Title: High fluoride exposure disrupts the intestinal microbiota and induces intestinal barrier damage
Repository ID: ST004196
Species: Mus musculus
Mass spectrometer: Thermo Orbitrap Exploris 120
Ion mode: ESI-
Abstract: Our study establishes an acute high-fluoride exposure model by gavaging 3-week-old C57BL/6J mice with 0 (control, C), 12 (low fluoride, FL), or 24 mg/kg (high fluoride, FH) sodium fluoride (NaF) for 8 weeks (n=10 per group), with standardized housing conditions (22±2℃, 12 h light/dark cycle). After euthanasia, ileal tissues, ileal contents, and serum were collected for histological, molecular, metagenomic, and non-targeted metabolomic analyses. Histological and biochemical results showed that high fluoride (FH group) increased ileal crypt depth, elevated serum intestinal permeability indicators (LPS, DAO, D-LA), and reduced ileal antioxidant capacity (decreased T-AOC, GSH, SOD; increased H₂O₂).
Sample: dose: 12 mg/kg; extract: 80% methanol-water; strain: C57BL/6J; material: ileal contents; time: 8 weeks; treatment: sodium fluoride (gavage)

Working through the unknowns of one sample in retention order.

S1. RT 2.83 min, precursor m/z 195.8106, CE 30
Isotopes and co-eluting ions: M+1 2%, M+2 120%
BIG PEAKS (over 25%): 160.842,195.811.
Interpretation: Likely inorganic or metal-containing ion. (p = 0.80)

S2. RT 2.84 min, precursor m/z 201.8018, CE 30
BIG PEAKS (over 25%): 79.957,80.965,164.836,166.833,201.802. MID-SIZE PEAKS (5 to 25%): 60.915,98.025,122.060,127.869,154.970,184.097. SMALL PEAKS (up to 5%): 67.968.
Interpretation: Likely inorganic or metal-containing ion. (p = 0.80) The spectrum may be mixed.

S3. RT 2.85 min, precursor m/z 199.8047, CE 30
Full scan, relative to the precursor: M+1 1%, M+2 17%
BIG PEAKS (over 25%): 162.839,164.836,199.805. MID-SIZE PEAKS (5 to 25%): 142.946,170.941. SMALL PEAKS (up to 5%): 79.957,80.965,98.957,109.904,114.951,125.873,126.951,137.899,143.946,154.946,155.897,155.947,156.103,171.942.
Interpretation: Likely inorganic or metal-containing ion. (p = 0.80)

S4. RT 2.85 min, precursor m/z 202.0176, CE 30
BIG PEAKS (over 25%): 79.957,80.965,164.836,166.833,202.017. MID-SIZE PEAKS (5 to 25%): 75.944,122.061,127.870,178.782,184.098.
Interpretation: Ion C7H8NO4S-, likely [M-H]- of C7H9NO4S; structure open. The spectrum may be mixed.

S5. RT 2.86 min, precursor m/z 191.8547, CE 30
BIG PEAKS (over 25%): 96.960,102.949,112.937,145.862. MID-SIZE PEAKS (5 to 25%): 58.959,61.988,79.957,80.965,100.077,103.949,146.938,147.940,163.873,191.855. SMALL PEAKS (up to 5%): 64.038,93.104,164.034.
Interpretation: Likely inorganic or metal-containing ion. (p = 0.80)

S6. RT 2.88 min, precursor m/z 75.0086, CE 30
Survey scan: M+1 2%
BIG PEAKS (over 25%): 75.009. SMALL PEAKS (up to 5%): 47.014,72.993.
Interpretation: The ion is C2H3O3-. Possibly formed in the source.

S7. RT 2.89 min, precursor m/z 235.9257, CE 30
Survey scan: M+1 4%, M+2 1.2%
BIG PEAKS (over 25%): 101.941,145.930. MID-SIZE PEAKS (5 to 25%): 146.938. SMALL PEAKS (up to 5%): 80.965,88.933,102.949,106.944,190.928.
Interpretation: Likely inorganic or metal-containing ion. (p = 0.80)

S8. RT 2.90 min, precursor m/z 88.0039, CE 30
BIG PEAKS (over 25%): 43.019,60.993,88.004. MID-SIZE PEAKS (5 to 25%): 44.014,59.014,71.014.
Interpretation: Mass differences fit HCN to 60.993, CO2 to 44.014.

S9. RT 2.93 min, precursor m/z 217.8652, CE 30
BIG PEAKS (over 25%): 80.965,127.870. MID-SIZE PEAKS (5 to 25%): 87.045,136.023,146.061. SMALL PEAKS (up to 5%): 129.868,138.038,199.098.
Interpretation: Likely inorganic or metal-containing ion. A better scan would help confirm this. (p = 0.78) The spectrum may be mixed.

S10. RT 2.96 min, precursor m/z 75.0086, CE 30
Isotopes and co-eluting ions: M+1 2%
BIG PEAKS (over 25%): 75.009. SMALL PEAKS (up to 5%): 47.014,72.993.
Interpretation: The ion is C2H3O3-. Possibly formed in the source.

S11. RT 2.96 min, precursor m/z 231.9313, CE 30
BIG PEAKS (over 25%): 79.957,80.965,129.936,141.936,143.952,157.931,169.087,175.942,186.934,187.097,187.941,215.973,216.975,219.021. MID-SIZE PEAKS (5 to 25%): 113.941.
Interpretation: Likely inorganic or metal-containing ion. (p = 0.80)

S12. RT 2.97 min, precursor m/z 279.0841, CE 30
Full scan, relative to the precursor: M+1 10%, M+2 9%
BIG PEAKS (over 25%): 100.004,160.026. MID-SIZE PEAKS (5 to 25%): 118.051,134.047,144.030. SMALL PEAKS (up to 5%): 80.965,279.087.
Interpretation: Tentatively 3-hydroxy-2-(7H-purin-6-ylcarbamoylamino)butanoic acid, CC(O)C(NC(=O)Nc1ncnc2nc[nH]c12)C(=O)O (C10H12N6O4, [M-H]-). (p = 0.53).
Chance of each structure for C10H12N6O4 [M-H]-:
  3-hydroxy-2-(7H-purin-6-ylcarbamoylamino)butanoic acid, CC(O)C(NC(=O)Nc1ncnc2nc[nH]c12)C(=O)O (53%)
  CC(O)C(NC(=O)Nc1ncnc2[nH]ncc12)C(=O)O (5%)
  something else (42%)
Peak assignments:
  279.087 precursor
  144.030 C5H6NO4-
  134.047 C5H4N5-
  118.051 C4H8NO3-
  100.004 C3H2NO3-

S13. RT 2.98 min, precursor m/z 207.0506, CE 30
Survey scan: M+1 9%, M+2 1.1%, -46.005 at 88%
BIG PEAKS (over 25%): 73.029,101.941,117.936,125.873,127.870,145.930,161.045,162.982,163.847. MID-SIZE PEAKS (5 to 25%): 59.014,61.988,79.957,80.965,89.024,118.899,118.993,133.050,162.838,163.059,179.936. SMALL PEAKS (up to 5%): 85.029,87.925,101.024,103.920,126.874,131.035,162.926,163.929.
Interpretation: The ion is C7H11O7-. Some main peaks are unassigned, so the spectrum may be mixed.

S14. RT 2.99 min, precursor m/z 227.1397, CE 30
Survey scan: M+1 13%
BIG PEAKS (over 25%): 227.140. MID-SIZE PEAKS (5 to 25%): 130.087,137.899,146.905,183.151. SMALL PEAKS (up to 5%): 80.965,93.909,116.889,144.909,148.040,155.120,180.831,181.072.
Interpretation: Tentatively Pro-ile, CCC(C)C(NC(=O)C1CCCN1)C(=O)O or a related isomer (C11H20N2O3, [M-H]-).

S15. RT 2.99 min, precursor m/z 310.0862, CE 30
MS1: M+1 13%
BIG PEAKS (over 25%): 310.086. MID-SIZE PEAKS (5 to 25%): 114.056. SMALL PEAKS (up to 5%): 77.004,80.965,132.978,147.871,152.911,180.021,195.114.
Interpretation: Tentatively NC(Cc1c[nH]c2ccccc12)C(=O)NCCS(=O)(=O)O (C13H17N3O4S, [M-H]-). Class: Carboxylic acids and derivatives. A better scan would help confirm this. (p = 0.51).
Chance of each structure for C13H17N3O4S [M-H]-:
  NC(Cc1c[nH]c2ccccc12)C(=O)NCCS(=O)(=O)O (51%)
  something else (49%)
Peak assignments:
  310.086 precursor
  195.114 C10H15N2O2-
  114.056 C5H8NO2-
  80.965 HO3S-
